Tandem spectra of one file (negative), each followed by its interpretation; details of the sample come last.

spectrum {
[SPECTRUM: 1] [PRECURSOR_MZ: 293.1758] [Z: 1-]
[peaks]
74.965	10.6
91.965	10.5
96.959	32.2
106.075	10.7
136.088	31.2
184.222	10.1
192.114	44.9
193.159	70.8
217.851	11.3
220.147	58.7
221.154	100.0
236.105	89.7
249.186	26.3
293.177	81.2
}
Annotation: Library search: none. No formula scored well. Losses from the precursor: CO2 to 249.186. Elutes at 1.1 min. Energy setting: 40.

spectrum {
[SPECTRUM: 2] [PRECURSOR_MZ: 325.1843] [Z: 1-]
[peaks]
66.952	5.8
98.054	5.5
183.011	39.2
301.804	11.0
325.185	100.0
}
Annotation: The ion is C18H29O3S-. A better scan would help confirm this. Elutes at 1.1 min. Energy setting: 40.

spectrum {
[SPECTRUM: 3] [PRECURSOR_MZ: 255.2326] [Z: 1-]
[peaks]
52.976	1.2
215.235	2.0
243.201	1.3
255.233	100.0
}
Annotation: Ion formula probably C16H31O2-. A better scan would help confirm this. Elutes at 1.1 min. Energy setting: 40.

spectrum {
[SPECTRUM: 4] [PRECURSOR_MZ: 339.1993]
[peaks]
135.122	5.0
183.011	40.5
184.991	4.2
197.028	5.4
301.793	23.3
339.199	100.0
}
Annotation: Ion formula probably C19H31O3S-. A better scan would help confirm this. (p = 0.70). Elutes at 1.2 min. Energy setting: 40.
Peak assignments: 339.199 C19H31O3S- (precursor); 197.028 C9H9O3S- (loss of C10H22); 183.011 C8H7O3S- (loss of C11H24)
Chance of each structure for C19H32O3S [M-H]-: 4-tridecan-3-ylbenzenesulfonic acid, CCCCCCCCCCC(CC)c1ccc(S(=O)(=O)O)cc1 (0.08); 4-tridecan-6-ylbenzenesulfonic acid, CCCCCCCC(CCCCC)c1ccc(S(=O)(=O)O)cc1 (0.03); 4-tridecylbenzenesulfonic acid, CCCCCCCCCCCCCc1ccc(S(=O)(=O)O)cc1 (0.03); none of these (0.86)

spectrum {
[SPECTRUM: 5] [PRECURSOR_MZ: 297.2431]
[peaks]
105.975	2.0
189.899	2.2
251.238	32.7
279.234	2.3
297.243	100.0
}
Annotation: Ion formula probably C18H33O3-. Class: Fatty Acyls. (p = 0.88). Elutes at 1.2 min. Energy setting: 40.
Peak assignments: 297.243 C18H33O3- (precursor); 251.238 C17H31O- (loss of CH2O2)

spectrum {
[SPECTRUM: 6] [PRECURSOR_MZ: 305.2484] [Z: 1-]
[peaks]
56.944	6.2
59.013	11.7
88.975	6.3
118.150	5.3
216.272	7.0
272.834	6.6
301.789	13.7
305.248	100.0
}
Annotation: Ion formula probably C20H33O2-. A better scan would help confirm this. Elutes at 1.2 min. Energy setting: 40.

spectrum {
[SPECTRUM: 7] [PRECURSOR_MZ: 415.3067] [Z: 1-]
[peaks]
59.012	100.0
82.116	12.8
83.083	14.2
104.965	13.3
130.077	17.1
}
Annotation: Ion formula probably C23H43O6-. Elutes at 1.2 min. Energy setting: 40.

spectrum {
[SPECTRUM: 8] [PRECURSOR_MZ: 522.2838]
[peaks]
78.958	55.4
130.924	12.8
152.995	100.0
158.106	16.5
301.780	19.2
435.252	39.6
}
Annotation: Likely the lipid LPS 18:1 (C24H46NO9P, [M-H]-). (p = 0.89). Elutes at 1.2 min. Energy setting: 40.
Peak assignments: 435.252 C21H40O7P- (loss of C3H5NO2); 152.995 C3H6O5P-; 78.958 O3P-

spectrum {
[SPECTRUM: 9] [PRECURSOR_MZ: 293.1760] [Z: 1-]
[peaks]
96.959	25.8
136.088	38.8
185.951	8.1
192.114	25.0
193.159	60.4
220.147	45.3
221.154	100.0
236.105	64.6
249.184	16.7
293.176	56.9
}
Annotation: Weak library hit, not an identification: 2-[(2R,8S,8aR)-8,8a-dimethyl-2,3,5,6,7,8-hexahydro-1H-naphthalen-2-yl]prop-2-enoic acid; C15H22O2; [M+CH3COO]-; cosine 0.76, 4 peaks. Ranked ion formulas (unconfirmed): C17H25O4- (score 0.84, explains 58%). Assuming C17H25O4-: peaks explained: 221.154 C14H21O2-, 193.159 C13H21O-. Elutes at 1.2 min. Energy setting: 40.

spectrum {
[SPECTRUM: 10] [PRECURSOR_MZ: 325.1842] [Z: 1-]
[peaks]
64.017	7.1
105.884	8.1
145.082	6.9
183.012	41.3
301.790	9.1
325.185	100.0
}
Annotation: Ion C18H29O3S-, likely [M-H]- of C18H30O3S; structure open. Class: Benzene and substituted derivatives. A better scan would help confirm this. (p = 0.93). Elutes at 1.2 min. Energy setting: 40.
Peak assignments: 325.185 C18H29O3S- (precursor); 183.012 C8H7O3S- (loss of C10H22)
Chance of each structure for C18H30O3S [M-H]-: 4-dodecan-2-ylbenzenesulfonic acid, CCCCCCCCCCC(C)c1ccc(S(=O)(=O)O)cc1 (0.22); 4-dodecan-3-ylbenzenesulfonic acid, CCCCCCCCCC(CC)c1ccc(S(=O)(=O)O)cc1 (0.21); Dodecylbenzenesulfonic acid, CCCCCCCCCCCCc1ccc(S(=O)(=O)O)cc1 (0.04); none of these (0.53)

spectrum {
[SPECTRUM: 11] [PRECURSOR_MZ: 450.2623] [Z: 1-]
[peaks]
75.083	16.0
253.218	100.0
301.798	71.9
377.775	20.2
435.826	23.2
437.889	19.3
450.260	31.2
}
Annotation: The ion is C21H41NO7P-. A better scan would help confirm this. Elutes at 1.2 min. Energy setting: 40.

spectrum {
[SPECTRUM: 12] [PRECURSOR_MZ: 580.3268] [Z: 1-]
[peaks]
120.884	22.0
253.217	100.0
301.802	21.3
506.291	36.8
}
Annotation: Likely the lipid PC 18:1 (C26H50NO8P, [M+HCOO]-). (p = 0.84). Elutes at 1.2 min. Energy setting: 40.
Peak assignments: 253.217 C16H29O2-

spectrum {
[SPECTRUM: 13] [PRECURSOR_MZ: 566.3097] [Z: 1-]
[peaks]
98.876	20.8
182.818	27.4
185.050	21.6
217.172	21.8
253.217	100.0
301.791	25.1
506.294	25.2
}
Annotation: Ion formula probably C26H49NO10P-. A better scan would help confirm this. (p = 0.74). Elutes at 1.2 min. Energy setting: 40.
Peak assignments: 253.217 C16H29O2-

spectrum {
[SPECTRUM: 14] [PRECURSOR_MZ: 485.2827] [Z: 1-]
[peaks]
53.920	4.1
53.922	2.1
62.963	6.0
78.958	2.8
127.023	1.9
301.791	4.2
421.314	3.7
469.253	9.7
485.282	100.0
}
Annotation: Ion formula probably C29H42O4P-. A better scan would help confirm this. Elutes at 1.2 min. Energy setting: 40.

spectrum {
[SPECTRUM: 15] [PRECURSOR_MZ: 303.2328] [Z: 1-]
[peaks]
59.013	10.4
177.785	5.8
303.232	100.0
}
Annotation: The ion is C20H31O2-. A better scan would help confirm this. Elutes at 1.2 min. Energy setting: 40.

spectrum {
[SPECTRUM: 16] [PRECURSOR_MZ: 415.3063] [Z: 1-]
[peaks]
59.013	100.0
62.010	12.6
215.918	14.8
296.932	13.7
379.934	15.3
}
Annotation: Ion formula probably C23H43O6-. A better scan would help confirm this. Elutes at 1.2 min. Energy setting: 40.

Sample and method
Source: Homo sapiens; Rickettsia parkeri
Instrument: Thermo Q Exactive HF hybrid Orbitrap
Treatment: Rickettsia parkeri infection
Time: 4 days
Material: A549 cells
Strain: A549
Title: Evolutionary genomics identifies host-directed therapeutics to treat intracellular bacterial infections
